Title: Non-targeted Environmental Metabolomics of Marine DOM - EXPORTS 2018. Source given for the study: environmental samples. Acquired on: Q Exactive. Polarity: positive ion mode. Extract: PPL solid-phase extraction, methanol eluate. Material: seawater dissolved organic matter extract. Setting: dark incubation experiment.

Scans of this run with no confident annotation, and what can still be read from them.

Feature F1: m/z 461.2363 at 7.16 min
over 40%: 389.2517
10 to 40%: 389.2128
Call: Likely formula C20H38O10 ([M+Na]+, ion C20H38NaO10+). Another ion of the same compound would help confirm this. Estimated probability 0.71.
Assigned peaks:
- 389.2517: C18H38NaO7+

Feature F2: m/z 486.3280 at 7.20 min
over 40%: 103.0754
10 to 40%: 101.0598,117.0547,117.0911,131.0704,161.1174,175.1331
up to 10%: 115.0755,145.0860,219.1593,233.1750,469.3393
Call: Likely formula C22H44O10 ([M+NH4]+, ion C22H48NO10+). Estimated probability 0.75.
Assigned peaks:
- 233.1750: C12H25O4+
- 219.1593: C11H23O4+
- 175.1331: C9H19O3+
- 161.1174: C8H17O3+
- 145.0860: C7H13O3+
- 131.0704: C6H11O3+
- 117.0911: C6H13O2+
- 117.0547: C5H9O3+
- 115.0755: C6H11O2+
- 103.0754: C5H11O2+
- 101.0598: C5H9O2+

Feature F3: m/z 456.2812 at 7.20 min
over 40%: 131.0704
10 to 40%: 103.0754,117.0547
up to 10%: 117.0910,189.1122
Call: Likely formula C20H38O10 ([M+NH4]+, ion C20H42NO10+). Estimated probability 0.74.
Assigned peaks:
- 189.1122: C9H17O4+
- 131.0704: C6H11O3+
- 117.0910: C6H13O2+
- 117.0547: C5H9O3+
- 103.0754: C5H11O2+

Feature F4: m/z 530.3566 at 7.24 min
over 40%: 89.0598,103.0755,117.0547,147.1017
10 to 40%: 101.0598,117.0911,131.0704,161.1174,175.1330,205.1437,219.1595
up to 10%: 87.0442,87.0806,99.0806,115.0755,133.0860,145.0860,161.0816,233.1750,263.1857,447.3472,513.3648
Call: Candidate ion formulas, none certain: C28H49N3NaO5+ (97% of fragment height). Low-mass fragments fit 161.1174 C8H17O3+, 147.1017 C7H15O3+, 145.0860 C7H13O3+, 131.0704 C6H11O3+, 117.0911 C6H13O2+, 117.0547 C5H9O3+, 115.0755 C6H11O2+, 103.0755 C5H11O2+, 101.0598 C5H9O2+, 89.0598 C4H9O2+. Often a marker: 89.0598 (polyethylene glycol unit); isomers are possible.

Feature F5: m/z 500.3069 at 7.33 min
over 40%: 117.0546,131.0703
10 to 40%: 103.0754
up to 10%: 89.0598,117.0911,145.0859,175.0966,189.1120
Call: Best ion formula, uncertain: C22H46NO11+. Estimated probability 0.67.
Assigned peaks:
- 175.0966: C8H15O4+
- 145.0859: C7H13O3+
- 131.0703: C6H11O3+
- 117.0911: C6H13O2+
- 117.0546: C5H9O3+
- 103.0754: C5H11O2+
- 89.0598: C4H9O2+

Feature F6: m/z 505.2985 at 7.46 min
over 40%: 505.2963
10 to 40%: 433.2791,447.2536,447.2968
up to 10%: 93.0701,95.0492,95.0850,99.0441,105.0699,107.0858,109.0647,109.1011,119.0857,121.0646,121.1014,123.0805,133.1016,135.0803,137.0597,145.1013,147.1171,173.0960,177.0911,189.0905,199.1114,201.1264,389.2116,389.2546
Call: Likely formula C23H46O10 ([M+Na]+, ion C23H46NaO10+). Another ion of the same compound would help confirm this. Estimated probability 0.89.
Assigned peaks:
- 505.2963: C23H46NaO10+ precursor
- 447.2968: C23H43O8+
- 433.2791: C22H41O8+
- 389.2546: C20H37O7+
- 199.1114: C14H15O+
- 189.0905: C12H13O2+
- 177.0911: C11H13O2+
- 173.0960: C12H13O+
- 147.1171: C11H15+
- 145.1013: C11H13+
- 137.0597: C8H9O2+
- 135.0803: C9H11O+
- 133.1016: C10H13+
- 123.0805: C8H11O+
- 121.1014: C9H13+
- 121.0646: C8H9O+
- 119.0857: C9H11+
- 109.1011: C8H13+
- 109.0647: C7H9O+
- 107.0858: C8H11+
- 105.0699: C8H9+
- 99.0441: C5H7O2+
- 95.0850: C7H11+
- 95.0492: C6H7O+
- 93.0701: C7H9+

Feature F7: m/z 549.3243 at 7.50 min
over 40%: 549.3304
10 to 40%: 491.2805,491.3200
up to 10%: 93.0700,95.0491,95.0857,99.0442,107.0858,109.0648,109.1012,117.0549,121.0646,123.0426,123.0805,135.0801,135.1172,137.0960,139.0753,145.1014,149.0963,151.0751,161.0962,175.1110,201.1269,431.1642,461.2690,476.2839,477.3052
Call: Low-mass fragments fit 149.0963 C10H13O+, 145.1014 C11H13+, 137.0960 C9H13O+, 135.0801 C9H11O+, 123.0805 C8H11O+, 121.0646 C8H9O+, 117.0549 C5H9O3+, 109.0648 C7H9O+, 107.0858 C8H11+, 95.0857 C7H11+, 93.0700 C7H9+.

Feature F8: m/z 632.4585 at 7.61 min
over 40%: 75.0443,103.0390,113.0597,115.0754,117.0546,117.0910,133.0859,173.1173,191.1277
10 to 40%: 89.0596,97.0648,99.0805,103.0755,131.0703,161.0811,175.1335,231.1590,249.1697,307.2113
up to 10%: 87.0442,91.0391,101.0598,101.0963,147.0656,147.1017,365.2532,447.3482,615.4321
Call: [M+NH4]+ of C30H62O12; a weak lead is CC(O)COC(C)COC(C)COC(COCC(C)OCC(C)OC(C)CO)COCC(C)OCC(C)OC(C)CO or something close to it. Estimated probability 0.50.
Assigned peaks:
- 615.4321: C30H63O12+
- 307.2113: C15H31O6+
- 249.1697: C12H25O5+
- 231.1590: C12H23O4+
- 191.1277: C9H19O4+
- 175.1335: C9H19O3+
- 173.1173: C9H17O3+
- 161.0811: C7H13O4+
- 147.1017: C7H15O3+
- 147.0656: C6H11O4+
- 133.0859: C6H13O3+
- 131.0703: C6H11O3+
- 117.0910: C6H13O2+
- 117.0546: C5H9O3+
- 115.0754: C6H11O2+
- 113.0597: C6H9O2+
- 103.0755: C5H11O2+
- 103.0390: C4H7O3+
- 101.0963: C6H13O+
- 101.0598: C5H9O2+
- 99.0805: C6H11O+
- 97.0648: C6H9O+
- 91.0391: C3H7O3+
- 89.0596: C4H9O2+
- 87.0442: C4H7O2+
- 75.0443: C3H7O2+

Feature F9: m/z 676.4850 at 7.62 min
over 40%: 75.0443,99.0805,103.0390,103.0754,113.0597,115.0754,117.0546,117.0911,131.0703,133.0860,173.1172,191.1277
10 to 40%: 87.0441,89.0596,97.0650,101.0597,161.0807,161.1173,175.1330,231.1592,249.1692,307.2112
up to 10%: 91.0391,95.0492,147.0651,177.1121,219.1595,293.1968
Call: Likely formula C32H66O13 ([M+NH4]+, ion C32H70NO13+). Estimated probability 0.86.
Assigned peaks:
- 307.2112: C15H31O6+
- 293.1968: C14H29O6+
- 249.1692: C12H25O5+
- 231.1592: C12H23O4+
- 219.1595: C11H23O4+
- 191.1277: C9H19O4+
- 177.1121: C8H17O4+
- 175.1330: C9H19O3+
- 173.1172: C9H17O3+
- 161.1173: C8H17O3+
- 161.0807: C7H13O4+
- 147.0651: C6H11O4+
- 133.0860: C6H13O3+
- 131.0703: C6H11O3+
- 117.0911: C6H13O2+
- 117.0546: C5H9O3+
- 115.0754: C6H11O2+
- 113.0597: C6H9O2+
- 103.0754: C5H11O2+
- 103.0390: C4H7O3+
- 101.0597: C5H9O2+
- 99.0805: C6H11O+
- 97.0650: C6H9O+
- 95.0492: C6H7O+
- 91.0391: C3H7O3+
- 89.0596: C4H9O2+
- 87.0441: C4H7O2+
- 75.0443: C3H7O2+

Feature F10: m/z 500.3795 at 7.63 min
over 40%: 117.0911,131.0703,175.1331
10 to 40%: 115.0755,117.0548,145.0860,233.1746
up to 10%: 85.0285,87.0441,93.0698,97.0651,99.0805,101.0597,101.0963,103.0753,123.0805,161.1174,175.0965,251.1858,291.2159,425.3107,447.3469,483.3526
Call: Likely PPG (8), CC(O)COC(C)COC(C)COC(C)COC(C)COC(C)COC(C)COC(C)CO or a close isomer (C24H50O9, [M+NH4]+). Class: Organooxygen compounds. Estimated probability 0.77.
Assigned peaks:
- 483.3526: C24H51O9+
- 233.1746: C12H25O4+
- 175.1331: C9H19O3+
- 145.0860: C7H13O3+
- 131.0703: C6H11O3+
- 117.0911: C6H13O2+
- 117.0548: C5H9O3+
- 115.0755: C6H11O2+
- 103.0753: C5H11O2+
- 101.0963: C6H13O+
- 101.0597: C5H9O2+
- 99.0805: C6H11O+
- 97.0651: C6H9O+
- 87.0441: C4H7O2+
- 85.0285: C4H5O2+
Chance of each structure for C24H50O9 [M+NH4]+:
- 0.22 PPG (8), CC(O)COC(C)COC(C)COC(C)COC(C)COC(C)COC(C)COC(C)CO
- 0.10 OCCCOCCCOCCCOCCCOCCCOCCCOCCCOCCCO
- 0.68 something else

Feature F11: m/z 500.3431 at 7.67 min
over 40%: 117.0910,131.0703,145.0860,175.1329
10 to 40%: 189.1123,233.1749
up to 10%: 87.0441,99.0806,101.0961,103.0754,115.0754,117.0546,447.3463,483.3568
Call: Likely formula C23H46O10 ([M+NH4]+, ion C23H50NO10+). Estimated probability 0.71.
Assigned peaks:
- 233.1749: C12H25O4+
- 189.1123: C9H17O4+
- 175.1329: C9H19O3+
- 145.0860: C7H13O3+
- 131.0703: C6H11O3+
- 117.0910: C6H13O2+
- 115.0754: C6H11O2+
- 103.0754: C5H11O2+
- 101.0961: C6H13O+
- 87.0441: C4H7O2+

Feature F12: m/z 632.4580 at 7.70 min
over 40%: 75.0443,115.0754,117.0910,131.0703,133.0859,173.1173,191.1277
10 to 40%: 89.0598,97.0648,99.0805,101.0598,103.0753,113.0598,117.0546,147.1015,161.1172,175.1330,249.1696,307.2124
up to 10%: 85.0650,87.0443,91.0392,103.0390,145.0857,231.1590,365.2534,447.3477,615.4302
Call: [M+NH4]+ of C30H62O12; a weak lead is CC(O)COC(C)COC(C)COC(COCC(C)OCC(C)OC(C)CO)COCC(C)OCC(C)OC(C)CO or something close to it. Estimated probability 0.50.
Assigned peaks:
- 615.4302: C30H63O12+
- 307.2124: C15H31O6+
- 249.1696: C12H25O5+
- 231.1590: C12H23O4+
- 191.1277: C9H19O4+
- 175.1330: C9H19O3+
- 173.1173: C9H17O3+
- 161.1172: C8H17O3+
- 147.1015: C7H15O3+
- 145.0857: C7H13O3+
- 133.0859: C6H13O3+
- 131.0703: C6H11O3+
- 117.0910: C6H13O2+
- 117.0546: C5H9O3+
- 115.0754: C6H11O2+
- 113.0598: C6H9O2+
- 103.0753: C5H11O2+
- 103.0390: C4H7O3+
- 101.0598: C5H9O2+
- 99.0805: C6H11O+
- 97.0648: C6H9O+
- 91.0392: C3H7O3+
- 89.0598: C4H9O2+
- 87.0443: C4H7O2+
- 85.0650: C5H9O+
- 75.0443: C3H7O2+

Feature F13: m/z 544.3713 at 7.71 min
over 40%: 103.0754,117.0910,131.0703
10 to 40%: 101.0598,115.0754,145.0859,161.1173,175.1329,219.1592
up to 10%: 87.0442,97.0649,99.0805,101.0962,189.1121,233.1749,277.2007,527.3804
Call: Low-mass fragments fit 161.1173 C8H17O3+, 145.0859 C7H13O3+, 131.0703 C6H11O3+, 117.0910 C6H13O2+, 115.0754 C6H11O2+, 103.0754 C5H11O2+, 101.0598 C5H9O2+, 99.0805 C6H11O+, 87.0442 C4H7O2+.

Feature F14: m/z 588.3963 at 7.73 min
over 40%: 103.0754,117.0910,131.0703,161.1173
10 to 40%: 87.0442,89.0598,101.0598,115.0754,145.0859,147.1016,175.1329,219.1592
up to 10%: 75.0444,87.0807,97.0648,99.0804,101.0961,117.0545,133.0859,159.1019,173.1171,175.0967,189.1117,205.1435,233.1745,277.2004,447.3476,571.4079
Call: Low-mass fragments fit 161.1173 C8H17O3+, 147.1016 C7H15O3+, 145.0859 C7H13O3+, 133.0859 C6H13O3+, 131.0703 C6H11O3+, 117.0910 C6H13O2+, 115.0754 C6H11O2+, 103.0754 C5H11O2+, 101.0961 C6H13O+, 101.0598 C5H9O2+, 99.0804 C6H11O+, 97.0648 C6H9O+, 89.0598 C4H9O2+, 87.0442 C4H7O2+. Often a marker: 89.0598 (polyethylene glycol unit); isomers are possible.

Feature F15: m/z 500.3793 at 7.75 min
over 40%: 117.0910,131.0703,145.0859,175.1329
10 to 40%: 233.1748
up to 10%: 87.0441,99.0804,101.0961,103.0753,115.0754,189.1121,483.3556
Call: Likely PPG (8), CC(O)COC(C)COC(C)COC(C)COC(C)COC(C)COC(C)COC(C)CO or a close isomer (C24H50O9, [M+NH4]+). Class: Organooxygen compounds. Estimated probability 0.78.
Assigned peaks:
- 233.1748: C12H25O4+
- 175.1329: C9H19O3+
- 145.0859: C7H13O3+
- 131.0703: C6H11O3+
- 117.0910: C6H13O2+
- 115.0754: C6H11O2+
- 99.0804: C6H11O+
- 87.0441: C4H7O2+
Chance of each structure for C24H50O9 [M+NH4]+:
- 0.22 PPG (8), CC(O)COC(C)COC(C)COC(C)COC(C)COC(C)COC(C)COC(C)CO
- 0.10 OCCCOCCCOCCCOCCCOCCCOCCCOCCCOCCCO
- 0.68 something else

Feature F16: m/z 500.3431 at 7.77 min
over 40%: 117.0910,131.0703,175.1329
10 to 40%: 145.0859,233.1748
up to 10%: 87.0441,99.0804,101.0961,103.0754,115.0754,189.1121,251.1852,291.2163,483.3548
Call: Likely formula C23H46O10 ([M+NH4]+, ion C23H50NO10+). Estimated probability 0.71.
Assigned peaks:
- 233.1748: C12H25O4+
- 175.1329: C9H19O3+
- 145.0859: C7H13O3+
- 131.0703: C6H11O3+
- 117.0910: C6H13O2+
- 115.0754: C6H11O2+
- 103.0754: C5H11O2+
- 101.0961: C6H13O+
- 87.0441: C4H7O2+

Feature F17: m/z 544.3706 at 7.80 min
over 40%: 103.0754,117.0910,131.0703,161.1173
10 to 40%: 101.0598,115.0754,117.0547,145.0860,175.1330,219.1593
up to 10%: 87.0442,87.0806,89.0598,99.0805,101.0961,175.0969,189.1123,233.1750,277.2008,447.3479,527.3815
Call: Best ion formula, uncertain: C25H54NO11+. The call may need more than this one scan. Estimated probability 0.60.
Assigned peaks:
- 277.2008: C14H29O5+
- 233.1750: C12H25O4+
- 219.1593: C11H23O4+
- 189.1123: C9H17O4+
- 175.1330: C9H19O3+
- 175.0969: C8H15O4+
- 161.1173: C8H17O3+
- 145.0860: C7H13O3+
- 131.0703: C6H11O3+
- 117.0910: C6H13O2+
- 117.0547: C5H9O3+
- 115.0754: C6H11O2+
- 103.0754: C5H11O2+
- 101.0961: C6H13O+
- 101.0598: C5H9O2+
- 99.0805: C6H11O+
- 87.0442: C4H7O2+

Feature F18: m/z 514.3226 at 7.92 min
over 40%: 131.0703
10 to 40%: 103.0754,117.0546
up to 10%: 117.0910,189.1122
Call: Likely formula C23H44O11 ([M+NH4]+, ion C23H48NO11+). Estimated probability 0.87.
Assigned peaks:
- 189.1122: C9H17O4+
- 131.0703: C6H11O3+
- 117.0910: C6H13O2+
- 117.0546: C5H9O3+
- 103.0754: C5H11O2+

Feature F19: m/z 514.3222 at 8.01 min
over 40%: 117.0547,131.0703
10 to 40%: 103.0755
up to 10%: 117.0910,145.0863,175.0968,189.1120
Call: Likely formula C23H44O11 ([M+NH4]+, ion C23H48NO11+). Estimated probability 0.86.
Assigned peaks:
- 189.1120: C9H17O4+
- 175.0968: C8H15O4+
- 131.0703: C6H11O3+
- 117.0910: C6H13O2+
- 117.0547: C5H9O3+
- 103.0755: C5H11O2+
